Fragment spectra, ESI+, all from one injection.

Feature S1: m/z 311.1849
311.183	11	C17H27O5+ (precursor)
293.175	8	C17H25O4+ (loss of H2O)
280.903	5
255.122	25	C13H19O5+ (loss of C4H8)
242.082	6
237.112	56	C13H17O4+ (loss of C4H10O)
232.097	5
209.117	100	C12H17O3+
195.884	5
153.054	7	C8H9O3+
115.077	5
89.060	6
57.071	9	C4H9+
51.919	5
Annotation: C17H27O5+; most likely C17H26O5 as [M+H]+. No structure assigned. It comes off at 182 s.

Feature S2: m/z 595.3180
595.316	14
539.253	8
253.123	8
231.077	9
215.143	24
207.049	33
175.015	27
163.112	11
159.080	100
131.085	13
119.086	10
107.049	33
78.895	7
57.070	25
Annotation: Fragments with one fitting formula: 131.085 C10H11+, 119.086 C9H11+, 107.049 C7H7O+, 57.070 C4H9+. Formula candidates: C26H53NaO11P+ 0.35. It comes off at 182 s.

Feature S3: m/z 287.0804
287.081	30	C9H21O6P2+ (precursor)
207.875	20
177.067	100	C7H14O3P+
135.020	4
111.020	5	C2H8O3P+
99.081	7	C6H11O+
97.005	17	CH6O3P+
81.070	14	C6H9+
Annotation: [M+H]+ of C9H20O6P2; a weak lead is CCC1(COP(C)(=O)OC)COP(C)(=O)OC1 or something close to it. Likely class: Organooxygen compounds. It comes off at 185 s.
Candidates for C9H20O6P2 [M+H]+, with the chance of each: 0.48 CCC1(COP(C)(=O)OC)COP(C)(=O)OC1 | 0.52 none of these

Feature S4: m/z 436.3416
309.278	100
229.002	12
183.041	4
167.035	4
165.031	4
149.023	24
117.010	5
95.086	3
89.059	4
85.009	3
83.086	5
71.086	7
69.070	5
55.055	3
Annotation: Tentative composition C26H46NO4+. It comes off at 187 s.

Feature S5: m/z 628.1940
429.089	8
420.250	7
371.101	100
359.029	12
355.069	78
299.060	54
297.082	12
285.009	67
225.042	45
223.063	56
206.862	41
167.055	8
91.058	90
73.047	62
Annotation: Likely siloxane background ion. It comes off at 187 s.

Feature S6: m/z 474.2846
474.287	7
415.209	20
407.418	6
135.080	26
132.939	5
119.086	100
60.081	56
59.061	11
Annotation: Fragments with one fitting formula: 119.086 C9H11+, 60.081 C3H10N+, 59.061 C2H7N2+. Formula candidates: C28H36N5O2+ 0.14. It comes off at 188 s.

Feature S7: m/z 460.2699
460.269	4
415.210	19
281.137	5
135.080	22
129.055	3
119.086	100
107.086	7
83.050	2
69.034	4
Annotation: Fragments with one fitting formula: 119.086 C9H11+, 107.086 C8H11+. Formula candidates: C26H38NO6+ 0.29. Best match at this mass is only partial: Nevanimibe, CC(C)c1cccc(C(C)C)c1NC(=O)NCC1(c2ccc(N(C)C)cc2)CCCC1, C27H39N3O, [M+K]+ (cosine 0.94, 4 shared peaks). It comes off at 191 s.

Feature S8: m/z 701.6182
665.596	100
506.232	5
401.352	33	C26H45N2O+
384.324	93
355.299	9	C25H39O+
225.051	5
208.861	17
184.072	8
145.101	19	C11H13+
131.086	40	C10H11+
117.070	34	C9H9+
105.070	58	C8H9+
Annotation: Tentative composition C44H81N2O4+. It comes off at 192 s.
Candidates for C44H80N2O4 [M+H]+, with the chance of each: 0.31 CCCCCCC(O)CCCCCCCCCCC(=O)NCc1cccc(CNC(=O)CCCCCCCCCCC(O)CCCCCC)c1 | 0.69 none of these

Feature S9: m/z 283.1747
283.174	9	C12H27O7+ (precursor)
208.179	20
133.086	41	C6H13O3+ (piece *CCOCCOCCO)
107.036	5
89.060	100	C4H9O2+ (piece *CCOCCO)
Annotation: [M+H]+ of C12H26O7, probably Hexaethylene glycol, OCCOCCOCCOCCOCCOCCO. Likely class: Organooxygen compounds. It comes off at 192 s.
Candidates for C12H26O7 [M+H]+, with the chance of each: 0.88 Hexaethylene glycol, OCCOCCOCCOCCOCCOCCO | 0.12 none of these

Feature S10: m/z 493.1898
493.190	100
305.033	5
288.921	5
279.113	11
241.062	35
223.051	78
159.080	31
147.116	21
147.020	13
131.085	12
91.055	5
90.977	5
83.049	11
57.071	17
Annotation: Fragments with one fitting formula: 147.116 C11H15+, 131.085 C10H11+, 91.055 C7H7+, 83.049 C5H7O+, 57.071 C4H9+. It comes off at 197 s.

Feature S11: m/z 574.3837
574.382	90	C28H58NNaO7P+ (precursor)
515.309	40	C25H49NaO7P+ (loss of C3H9N)
369.335	42	C23H45O3+
297.131	4
241.068	4
195.065	4
146.981	100	C2H5NaO4P+
104.107	11	C5H14NO+
95.086	6	C7H11+
86.097	36	C5H12N+
85.101	6	C6H13+
81.070	5	C6H9+
71.086	11	C5H11+
57.070	11	C4H9+
Annotation: C28H58NNaO7P+; most likely C28H58NO7P as [M+Na]+. No structure assigned. Likely class: Glycerophospholipids. It comes off at 201 s.
Candidates for C28H58NO7P [M+Na]+, with the chance of each: 0.25 CC(C)CCCCCCCCCCCCCC(C)CC(=O)OCC(O)COP(=O)([O-])OCC[N+](C)(C)C | 0.08 CCCCCCCCCCCCCCCCOC(C)(C)C(COP(=O)([O-])OCC[N+](C)(C)C)OC(C)=O | 0.67 none of these

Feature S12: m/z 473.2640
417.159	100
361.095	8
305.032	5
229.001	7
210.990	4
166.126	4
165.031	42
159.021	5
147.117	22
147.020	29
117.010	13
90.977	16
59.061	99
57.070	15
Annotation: Fragments with one fitting formula: 147.117 C11H15+, 59.061 C2H7N2+, 57.070 C4H9+. It comes off at 201 s.

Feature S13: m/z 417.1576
417.158	100	C19H31O6P2+ (precursor)
361.096	19	C15H23O6P2+ (loss of C4H8)
335.176	21	C19H28O3P+ (loss of H3O3P)
305.033	9
279.114	20	C15H20O3P+
271.205	16
229.002	13	C5H11O6P2+
223.051	15	C11H12O3P+
215.143	15	C15H19O+
165.031	11
147.116	36	C11H15+
117.010	11
83.050	12	C5H7O+
57.070	32	C4H9+
Annotation: [M+H]+ of C19H30O6P2; a weak lead is CC(C)(C)c1ccc(OP2OCC3(COP(O)OC3)CO2)c(C(C)(C)C)c1 or something close to it. It comes off at 204 s.
Candidates for C19H30O6P2 [M+H]+, with the chance of each: 0.39 CC(C)(C)c1ccc(OP2OCC3(COP(O)OC3)CO2)c(C(C)(C)C)c1 | 0.61 none of these

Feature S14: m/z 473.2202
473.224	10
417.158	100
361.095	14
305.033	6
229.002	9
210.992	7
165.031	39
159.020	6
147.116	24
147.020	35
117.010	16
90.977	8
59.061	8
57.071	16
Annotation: Fragments with one fitting formula: 147.116 C11H15+, 59.061 C2H7N2+, 57.071 C4H9+. It comes off at 204 s.

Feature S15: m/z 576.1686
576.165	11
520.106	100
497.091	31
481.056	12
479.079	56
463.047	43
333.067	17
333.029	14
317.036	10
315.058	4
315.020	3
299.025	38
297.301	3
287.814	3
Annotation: Formula candidates: C25H31NNaO13+ 0.20. It comes off at 205 s.

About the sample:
Species: Homo sapiens
Instrument: Q-Exactive HF
Time: after training
Treatment: after mindfulness training
Project: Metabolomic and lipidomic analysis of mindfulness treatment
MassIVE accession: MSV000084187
